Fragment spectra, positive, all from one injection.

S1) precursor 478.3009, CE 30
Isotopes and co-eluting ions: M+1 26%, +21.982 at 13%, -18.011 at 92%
101.0598 : 1000 "C5H9O2+"; 113.0603 : 939 "C6H9O2+"; 97.0647 : 869 "C6H9O+"; 88.1117 : 866 "C5H14N+"; 115.0762 : 728; 99.0438 : 721 "C5H7O2+"
Annotation: Tentative composition C23H44NO9+. Another ion of the same compound would help confirm this. Confidence 0.58. Retention 29.1 min.

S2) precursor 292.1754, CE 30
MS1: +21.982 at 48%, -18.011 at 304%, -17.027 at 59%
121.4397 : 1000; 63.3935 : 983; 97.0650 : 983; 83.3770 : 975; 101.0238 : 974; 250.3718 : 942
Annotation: Ion formula C13H26NO6+; adduct and structure open. Another ion of the same compound would help confirm this. Much of the strong signal is not assigned to this ion. Retention 28.8 min.

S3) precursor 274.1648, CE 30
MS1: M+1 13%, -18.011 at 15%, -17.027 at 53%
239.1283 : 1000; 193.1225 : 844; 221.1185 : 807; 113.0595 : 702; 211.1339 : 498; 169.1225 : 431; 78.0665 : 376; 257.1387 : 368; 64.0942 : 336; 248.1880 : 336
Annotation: C13H24NO5+; most likely C13H20O5 as [M+NH4]+. No structure assigned. Retention 29.3 min.

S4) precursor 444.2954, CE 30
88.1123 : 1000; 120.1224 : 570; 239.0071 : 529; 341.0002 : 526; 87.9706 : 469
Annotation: Tentative composition C23H42NO7+. This scan alone may not settle the call. Much of the strong signal is not assigned to this ion. The spectrum may be mixed. Retention 30.0 min.

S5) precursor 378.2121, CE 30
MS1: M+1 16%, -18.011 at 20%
97.0649 : 1000 "C6H9O+"; 99.0438 : 785 "C5H7O2+"; 123.0800 : 556 "C8H11O+"; 57.0333 : 483 "C3H5O+"; 142.0997 : 483; 115.0751 : 478 "C6H11O2+"; 88.1124 : 450; 74.0959 : 431; 131.0706 : 404 "C6H11O3+"; 113.0595 : 360 "C6H9O2+"
Annotation: Tentative composition C17H32NO8+. This scan alone may not settle the call. Confidence 0.89. Retention 28.9 min.

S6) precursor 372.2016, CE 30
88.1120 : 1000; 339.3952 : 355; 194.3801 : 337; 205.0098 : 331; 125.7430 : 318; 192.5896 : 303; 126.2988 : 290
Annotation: Tentative composition C18H30NO7+. This scan alone may not settle the call. Much of the strong signal is not assigned to this ion. The spectrum may be mixed. Retention 29.0 min.

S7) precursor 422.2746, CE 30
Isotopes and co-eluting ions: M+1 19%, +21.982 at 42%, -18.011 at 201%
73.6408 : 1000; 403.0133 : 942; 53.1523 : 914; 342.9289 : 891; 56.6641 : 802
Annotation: Tentative composition C20H40NO8+. Another ion of the same compound would help confirm this. Much of the strong signal is not assigned to this ion. Retention 29.3 min.

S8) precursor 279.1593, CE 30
149.0238 : 1000 "C8H5O3+ (C8H18O lost)"; 123.0797 : 384 "C8H11O+ (C8H12O3 lost)"
Annotation: Tentative composition C16H23O4+. Class: Benzene and substituted derivatives. This scan alone may not settle the call. Confidence 0.88. The spectrum may be mixed. Retention 28.8 min.
Possible structures for C16H22O4 [M+H]+ (probability): Dibutyl phthalate, CCCCOC(=O)c1ccccc1C(=O)OCCCC: 0.21 | Diisobutyl phthalate, CC(C)COC(=O)c1ccccc1C(=O)OCC(C)C: 0.04 | Octyl hydrogen phthalate, CCCCCCCCOC(=O)c1ccccc1C(=O)O: 0.03 | not listed: 0.72

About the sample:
Acquired on: Thermo Orbitrap ID-X Tribrid
Method: positive mode lipidomics, C18
Run type: pooled QC
Sample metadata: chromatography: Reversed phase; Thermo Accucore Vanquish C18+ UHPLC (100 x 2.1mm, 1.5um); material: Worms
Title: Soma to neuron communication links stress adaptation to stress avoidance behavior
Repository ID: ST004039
